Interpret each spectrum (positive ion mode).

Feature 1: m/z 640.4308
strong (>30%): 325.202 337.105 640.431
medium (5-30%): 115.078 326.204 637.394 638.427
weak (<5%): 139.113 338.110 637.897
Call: Small ions: 115.078 C6H11O2+. Ranked ion formulas (unconfirmed): C35H63NO7P+ (score 0.11, explains 82%). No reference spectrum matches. RT = 8.7 min

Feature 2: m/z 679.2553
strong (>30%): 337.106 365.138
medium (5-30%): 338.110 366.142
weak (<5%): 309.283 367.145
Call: Ranked ion formulas (unconfirmed): C33H43O15+ (score 0.15, explains 100%); C28H43N2O17+ (score 0.10, explains 100%); C40H39O10+ (score 0.09, explains 100%). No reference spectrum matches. RT = 8.5 min

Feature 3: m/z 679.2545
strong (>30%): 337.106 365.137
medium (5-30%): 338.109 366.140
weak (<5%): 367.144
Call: Ranked ion formulas (unconfirmed): C40H39O10+ (score 0.18, explains 96%). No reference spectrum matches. RT = 9.2 min

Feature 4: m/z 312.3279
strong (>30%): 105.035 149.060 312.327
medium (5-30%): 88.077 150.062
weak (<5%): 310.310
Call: The ion is C20H42NO+. A better scan would help confirm this. RT = 8.9 min

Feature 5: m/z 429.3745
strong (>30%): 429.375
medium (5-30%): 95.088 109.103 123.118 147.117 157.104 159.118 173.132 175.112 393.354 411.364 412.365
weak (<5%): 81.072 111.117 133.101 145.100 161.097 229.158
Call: Tentatively CCC(CCC(C)C1CCC2C3C(=O)C=C4CC(O)CCC4(C)C3CCC12C)C(C)C or a related isomer (C29H48O2, [M+H]+). Likely class: Steroids and steroid derivatives. (p = 0.51). RT = 9.4 min.
Assigned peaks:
- 81.072: C6H9+
- 95.088: C7H11+
- 109.103: C8H13+
- 111.117: C8H15+
- 123.118: C9H15+
- 133.101: C10H13+
- 145.100: C11H13+
- 147.117: C11H15+
- 157.104: C12H13+
- 159.118: C12H15+
- 161.097: C11H13O+
- 173.132: C13H17+
- 175.112: C12H15O+
- 229.158: C16H21O+
- 393.354: C29H45+ (loss of 2 H2O)
- 411.364: C29H47O+ (loss of H2O)
- 429.375: precursor
Chance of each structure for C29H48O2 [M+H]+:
- CCC(CCC(C)C1CCC2C3C(=O)C=C4CC(O)CCC4(C)C3CCC12C)C(C)C (24%)
- 6alpha-hydroxystigmast-4-en-3-one, CCC(CCC(C)C1CCC2C3CC(O)C4=CC(=O)CCC4(C)C3CCC12C)C(C)C (10%)
- CCC(CCC(C)C1CCC2C3C(C=O)=C4CC(O)CCC4(C)C3CCC12C)C(C)C (5%)
- other (61%)

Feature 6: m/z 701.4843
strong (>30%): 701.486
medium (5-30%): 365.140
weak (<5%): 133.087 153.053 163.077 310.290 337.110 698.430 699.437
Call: Best ion formula, uncertain: C36H70NaO11+. A better scan would help confirm this. RT = 8.5 min

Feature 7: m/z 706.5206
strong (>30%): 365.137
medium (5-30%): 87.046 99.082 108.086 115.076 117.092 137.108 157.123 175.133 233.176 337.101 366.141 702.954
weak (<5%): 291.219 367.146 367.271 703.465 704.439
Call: Small ions: 87.046 C4H7O2+. Ranked ion formulas (unconfirmed): C41H73NO6P+ (score 0.10, explains 78%). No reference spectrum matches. RT = 9.2 min

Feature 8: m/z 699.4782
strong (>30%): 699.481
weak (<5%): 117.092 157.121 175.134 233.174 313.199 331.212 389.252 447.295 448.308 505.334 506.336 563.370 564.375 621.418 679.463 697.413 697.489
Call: Best ion formula, uncertain: C38H69NO8P+. The selected precursor is its M+1 isotope peak. (p = 0.50). RT = 9.0 min

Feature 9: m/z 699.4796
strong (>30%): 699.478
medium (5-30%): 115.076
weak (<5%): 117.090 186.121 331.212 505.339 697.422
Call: Best ion formula, uncertain: C38H69NO8P+. The selected precursor is its M+1 isotope peak. (p = 0.63). RT = 9.1 min

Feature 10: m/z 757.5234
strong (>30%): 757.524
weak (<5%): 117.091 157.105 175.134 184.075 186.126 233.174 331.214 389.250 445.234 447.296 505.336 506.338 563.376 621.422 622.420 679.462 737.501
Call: Best ion formula, uncertain: C42H75N2NaO6P+. This ion alone may not settle the call. (p = 0.88). RT = 9.4 min.
Assigned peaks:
- 117.091: C6H13O2+
- 175.134: C9H19O3+
- 186.126: C11H17NNa+
- 757.524: precursor

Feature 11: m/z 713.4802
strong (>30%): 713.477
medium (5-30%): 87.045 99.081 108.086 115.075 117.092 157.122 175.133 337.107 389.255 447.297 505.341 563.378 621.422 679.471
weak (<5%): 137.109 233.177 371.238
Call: Small ions: 137.109 C8H13N2+, 87.045 C4H7O2+. Formula: undetermined. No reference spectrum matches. RT = 9.4 min

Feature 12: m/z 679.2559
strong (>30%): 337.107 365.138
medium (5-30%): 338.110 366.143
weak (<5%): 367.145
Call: Ranked ion formulas (unconfirmed): C33H43O15+ (score 0.19, explains 100%); C28H43N2O17+ (score 0.12, explains 100%); C40H39O10+ (score 0.08, explains 100%). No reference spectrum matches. RT = 8.4 min

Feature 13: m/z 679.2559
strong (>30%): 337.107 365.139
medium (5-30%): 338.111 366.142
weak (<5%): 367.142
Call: Ranked ion formulas (unconfirmed): C33H43O15+ (score 0.17, explains 93%); C28H43N2O17+ (score 0.09, explains 93%). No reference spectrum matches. RT = 8.3 min

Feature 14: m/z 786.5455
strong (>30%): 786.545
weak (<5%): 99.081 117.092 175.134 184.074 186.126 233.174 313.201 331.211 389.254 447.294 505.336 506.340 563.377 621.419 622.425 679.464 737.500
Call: Likely the lipid PC O-36:6 (C44H78NO7P, [M+Na]+). This ion alone may not settle the call. (p = 0.74). RT = 9.6 min.
Assigned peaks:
- 99.081: C6H11O+
- 117.092: C6H13O2+
- 175.134: C9H19O3+
- 233.174: C12H25O4+
- 786.545: precursor

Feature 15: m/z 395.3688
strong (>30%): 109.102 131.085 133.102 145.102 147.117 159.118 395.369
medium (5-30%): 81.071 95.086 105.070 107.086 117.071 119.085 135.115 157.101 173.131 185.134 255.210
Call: Best ion formula, uncertain: C29H47+. Likely class: Steroids and steroid derivatives. (p = 0.88). RT = 9.3 min.
Assigned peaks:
- 81.071: C6H9+
- 95.086: C7H11+
- 105.070: C8H9+
- 107.086: C8H11+
- 109.102: C8H13+
- 117.071: C9H9+
- 119.085: C9H11+
- 131.085: C10H11+
- 133.102: C10H13+
- 145.102: C11H13+
- 147.117: C11H15+
- 157.101: C12H13+
- 159.118: C12H15+
- 185.134: C14H17+
- 255.210: C19H27+ (loss of C10H20)
- 395.369: precursor
Chance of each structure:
- Ikshusterol, CCC(CCC(C)C1CCC2C3C(O)C=C4CC(O)CCC4(C)C3CCC12C)C(C)C as [M+H-2H2O]+ (19%)
- Stigmast-4-ene-3,6-diol, CCC(CCC(C)C1CCC2C3CC(O)C4=CC(O)CCC4(C)C3CCC12C)C(C)C as [M+H-2H2O]+ (4%)
- CCC(CCC(C)C1CCC2C3C=CC4=CC=CCC4(C)C3CCC12C)C(C)C as [M+H]+ (4%)
- other (73%)

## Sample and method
Source: Homo sapiens
Acquired on: maXis
Preparation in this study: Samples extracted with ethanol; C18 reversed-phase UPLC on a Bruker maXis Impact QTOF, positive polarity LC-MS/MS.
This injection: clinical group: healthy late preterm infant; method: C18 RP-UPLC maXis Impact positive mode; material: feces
